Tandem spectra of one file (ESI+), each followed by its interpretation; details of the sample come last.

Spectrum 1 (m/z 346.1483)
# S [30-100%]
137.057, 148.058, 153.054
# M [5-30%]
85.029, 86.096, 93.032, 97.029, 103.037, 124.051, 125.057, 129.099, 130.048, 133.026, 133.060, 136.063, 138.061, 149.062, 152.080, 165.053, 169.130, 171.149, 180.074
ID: By mass alone: 171.149 C9H19N2O+, 130.048 C5H8NO3+, 103.037 C4H7O3+, 86.096 C5H12N+. Retention time: 25 s.

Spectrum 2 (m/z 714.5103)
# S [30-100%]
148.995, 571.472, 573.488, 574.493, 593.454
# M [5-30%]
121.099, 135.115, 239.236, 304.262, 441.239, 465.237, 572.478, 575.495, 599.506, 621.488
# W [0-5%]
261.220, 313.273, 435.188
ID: Tentative composition C39H73NO8P+. Retention time: 786 s.

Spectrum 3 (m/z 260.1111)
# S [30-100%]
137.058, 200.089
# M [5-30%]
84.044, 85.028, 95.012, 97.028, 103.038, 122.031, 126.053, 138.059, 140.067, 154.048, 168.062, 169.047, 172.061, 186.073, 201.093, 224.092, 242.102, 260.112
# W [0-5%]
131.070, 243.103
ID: Neutral losses: C2H4O2 to 200.089, C3H9NO2 to 169.047. Candidate ion formulas, none certain: C11H18NO6+ (score 0.86, explains 70%). The first would be C11H17NO6 as [M+H]+. If C11H18NO6+: peaks explained: 200.089 C9H14NO4+, 186.073 C8H12NO4+, 169.047 C8H9O4+, 154.048 C7H8NO3+, 137.058 C8H9O2+, 131.070 C6H11O3+, 126.053 C6H8NO2+, 103.038 C4H7O3+, 97.028 C5H5O2+, 95.012 C5H3O2+, 85.028 C4H5O2+, 84.044 C4H6NO+. Retention time: 46 s.

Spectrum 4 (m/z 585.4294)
# S [30-100%]
119.083, 133.099 [C10H13+], 145.099 [C11H13+], 147.114 [C11H15+], 157.100 [C12H13+], 159.114 [C12H15+], 165.091, 221.152 [C14H21O2+], 352.240, 504.362
# M [5-30%]
105.068 [C8H9+], 121.101 [C9H13+], 171.115 [C13H15+], 173.131 [C13H17+], 185.130 [C14H17+], 203.141 [C14H19O+], 213.161 [C16H21+], 353.243, 365.247, 366.254, 491.352, 505.363
ID: Tentative composition C40H57O3+. (p = 0.55). Retention time: 563 s.
Ranked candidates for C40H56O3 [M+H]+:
- Antheraxanthin, CC(C=CC=C(C)C=CC1=C(C)CC(O)CC1(C)C)=CC=CC=C(C)C=CC=C(C)C=CC12OC1(C)CC(O)CC2(C)C 0.14
- capsanthin, CC(C=CC=C(C)C=CC(=O)C1(C)CC(O)CC1(C)C)=CC=CC=C(C)C=CC=C(C)C=CC1=C(C)CC(O)CC1(C)C 0.08
- Flavoxanthin, CC(C=CC=C(C)C=CC1C(C)=CC(O)CC1(C)C)=CC=CC=C(C)C=CC=C(C)C1C=C2C(C)(C)CC(O)CC2(C)O1 0.04
- not listed 0.74

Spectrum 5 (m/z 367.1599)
# S [30-100%]
173.069 [C10H9N2O+], 191.079 [C10H11N2O2+], 307.127 [C15H19N2O5+ loss of CH4N2O], 350.134 [C16H20N3O6+ loss of NH3]
# M [5-30%]
147.090 [C9H11N2+], 159.090 [C10H11N2+], 192.084, 203.051, 216.074 [C11H10N3O2+], 263.136 [C14H19N2O3+], 289.116 [C15H17N2O4+ loss of CH6N2O2], 308.131, 351.139, 365.105
# W [0-5%]
174.071
ID: Likely formula C16H19N3O6 ([M+NH4]+, ion C16H23N4O6+). (p = 0.72). Retention time: 236 s.

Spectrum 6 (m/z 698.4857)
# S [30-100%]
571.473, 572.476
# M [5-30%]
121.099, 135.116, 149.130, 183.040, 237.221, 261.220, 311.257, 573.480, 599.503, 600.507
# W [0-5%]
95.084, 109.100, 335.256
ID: Tentative composition C39H70O8P+. The selected precursor is its M+1 isotope peak. Retention time: 785 s.

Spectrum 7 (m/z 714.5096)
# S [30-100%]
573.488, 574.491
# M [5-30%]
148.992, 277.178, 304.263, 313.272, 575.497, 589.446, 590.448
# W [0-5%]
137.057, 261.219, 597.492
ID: Tentative composition C39H73NO8P+. A better scan would help confirm this. Retention time: 693 s.

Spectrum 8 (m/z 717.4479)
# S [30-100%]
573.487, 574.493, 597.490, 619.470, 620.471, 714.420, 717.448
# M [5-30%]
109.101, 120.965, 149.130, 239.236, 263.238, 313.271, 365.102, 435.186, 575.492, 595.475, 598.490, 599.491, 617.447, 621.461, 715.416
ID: Ion formula C39H67NaO8P+; adduct and structure open. Retention time: 702 s.

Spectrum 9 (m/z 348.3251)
# S [30-100%]
91.053 [C7H7+], 256.263 [C16H34NO+ loss of C7H8], 348.325 [C23H42NO+ precursor]
# M [5-30%]
92.056, 257.266
ID: Likely formula C23H42NO ([M]+, ion C23H42NO+). (p = 0.88). Retention time: 352 s.
Ranked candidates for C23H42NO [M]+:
- CCCCCCCCCCCCC(O)C[N+](C)(C)Cc1ccccc1 (in silico) 0.16
- not listed 0.84

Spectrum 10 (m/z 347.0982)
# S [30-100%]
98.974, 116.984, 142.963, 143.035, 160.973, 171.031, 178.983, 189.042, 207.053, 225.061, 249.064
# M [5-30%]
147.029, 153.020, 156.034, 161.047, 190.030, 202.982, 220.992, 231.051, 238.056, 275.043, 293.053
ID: Unknown. Retention time: 224 s.

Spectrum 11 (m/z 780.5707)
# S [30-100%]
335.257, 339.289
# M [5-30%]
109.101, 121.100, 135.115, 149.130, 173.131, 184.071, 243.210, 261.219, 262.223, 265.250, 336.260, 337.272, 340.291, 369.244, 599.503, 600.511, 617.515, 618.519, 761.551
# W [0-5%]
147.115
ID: By mass alone: 173.131 C13H17+, 135.115 C10H15+, 121.100 C9H13+, 109.101 C8H13+. Retention time: 649 s.

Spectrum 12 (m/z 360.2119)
# S [30-100%]
201.121 [C9H17N2O3+]
# M [5-30%]
86.095 [C5H12N+], 88.036, 132.097, 141.099, 156.101 [C8H14NO2+], 166.083 [C9H12NO2+], 183.110 [C9H15N2O2+], 184.094 [C9H14NO3+], 200.133, 202.121 [C13H16NO+], 212.090 [C10H14NO4+], 229.119
# W [0-5%]
124.037 [C6H6NO2+], 130.081, 138.091 [C8H12NO+]
ID: [M+H]+ of C16H29N3O6; a weak lead is Asp-Leu-Ile, CCC(C)C(NC(=O)C(CC(C)C)NC(=O)C(N)CC(=O)O)C(=O)O or something close to it. (p = 0.51). Retention time: 211 s.
Ranked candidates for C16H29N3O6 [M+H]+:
- Asp-Ile-Ile, CCC(C)C(NC(=O)C(NC(=O)C(N)CC(=O)O)C(C)CC)C(=O)O 0.11
- Asp-Leu-Ile, CCC(C)C(NC(=O)C(CC(C)C)NC(=O)C(N)CC(=O)O)C(=O)O 0.08
- Asp-Leu-Leu, CC(C)CC(NC(=O)C(CC(C)C)NC(=O)C(N)CC(=O)O)C(=O)O 0.07
- Asp-Ile-Leu, CCC(C)C(NC(=O)C(N)CC(=O)O)C(=O)NC(CC(C)C)C(=O)O 0.07
- not listed 0.67

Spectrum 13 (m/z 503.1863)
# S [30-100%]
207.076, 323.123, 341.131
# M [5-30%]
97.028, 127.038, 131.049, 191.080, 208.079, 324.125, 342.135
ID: Neutral losses: C6H10O5 to 341.131, C6H12O6 to 323.123. By mass alone: 97.028 C5H5O2+. Candidate ion formulas, none certain: C21H31N2O12+ (score 0.30, explains 100%). Retention time: 174 s.

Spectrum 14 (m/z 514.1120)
# S [30-100%]
207.026 [C10H7O5+]
# M [5-30%]
162.020 [C5H8NO3S+], 179.046, 208.031, 233.062, 239.004, 439.081
# W [0-5%]
129.064 [C5H9N2O2+], 280.027 [C8H10NO10+]
ID: Tentative composition C20H24N3O11S+. Class: Carboxylic acids and derivatives. (p = 0.66). Retention time: 80 s.

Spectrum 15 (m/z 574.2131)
# S [30-100%]
121.026 [C7H5O2+]
# M [5-30%]
122.028, 130.085 [C6H12NO2+], 131.049 [C9H7O+], 163.075 [C10H11O2+], 250.106 [C13H16NO4+], 283.080 [C13H15O7+], 412.159
# W [0-5%]
236.088 [C12H14NO4+], 265.071, 413.157 [C23H25O7+]
ID: Likely formula C25H35NO14 ([M+H]+, ion C25H36NO14+). (p = 0.76). Retention time: 188 s.

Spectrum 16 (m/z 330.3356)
# S [30-100%]
330.335 [C20H44NO2+ precursor]
# M [5-30%]
174.184 [C10H24NO+], 202.215 [C12H28NO+]
# W [0-5%]
110.069, 172.163, 200.199 [C12H26NO+], 203.218
ID: Tentative composition C20H44NO2+. (p = 0.81). Retention time: 276 s.

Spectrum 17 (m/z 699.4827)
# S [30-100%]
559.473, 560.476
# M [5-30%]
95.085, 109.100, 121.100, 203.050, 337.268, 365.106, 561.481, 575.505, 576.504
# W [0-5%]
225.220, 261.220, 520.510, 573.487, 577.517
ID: By mass alone: 121.100 C9H13+, 109.100 C8H13+, 95.085 C7H11+. Retention time: 619 s.

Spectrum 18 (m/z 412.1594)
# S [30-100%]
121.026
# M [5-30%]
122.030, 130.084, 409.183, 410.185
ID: Candidate ion formulas, none certain: C20H27KN3O4+ (score 0.57, explains 82%). The first would be C20H27N3O4 as [M+K]+. If C20H27KN3O4+: fragment formulas: 130.084 C6H12NO2+, 121.026 C7H5O2+. Retention time: 191 s.

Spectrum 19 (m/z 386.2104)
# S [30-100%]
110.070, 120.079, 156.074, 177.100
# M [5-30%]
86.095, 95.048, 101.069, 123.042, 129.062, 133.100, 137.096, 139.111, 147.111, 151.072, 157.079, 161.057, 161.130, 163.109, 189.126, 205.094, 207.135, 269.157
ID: By mass alone: 161.130 C12H17+, 147.111 C6H15N2O2+, 137.096 C9H13O+, 133.100 C10H13+, 101.069 C4H9N2O+, 86.095 C5H12N+. Candidate ion formulas, none certain: C18H32N3O4S+ (score 0.15, explains 92%). Retention time: 218 s.

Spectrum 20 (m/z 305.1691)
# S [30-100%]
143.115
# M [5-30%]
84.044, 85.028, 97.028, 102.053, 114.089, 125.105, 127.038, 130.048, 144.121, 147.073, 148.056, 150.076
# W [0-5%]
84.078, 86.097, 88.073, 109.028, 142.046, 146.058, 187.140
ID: Neutral losses: C6H10O5 to 143.115, C6H12O6 to 125.105. By mass alone: 130.048 C5H8NO3+, 102.053 C4H8NO2+, 97.028 C5H5O2+, 85.028 C4H5O2+, 84.044 C4H6NO+. Candidate ion formulas, none certain: C13H25N2O6+ (score 0.13, explains 64%). Retention time: 35 s.

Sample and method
Source given for the study: food metagenome
MS platform: maXis
Extract: ethanol-water (19:1)
Method: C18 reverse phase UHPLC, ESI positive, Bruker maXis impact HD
Material: Cantaloupe_muskmelon_raw
Food category: food_source_plant
Setting: solid material, frozen
Dataset: GFOP - Food - Beverage - Data set 1
Tags: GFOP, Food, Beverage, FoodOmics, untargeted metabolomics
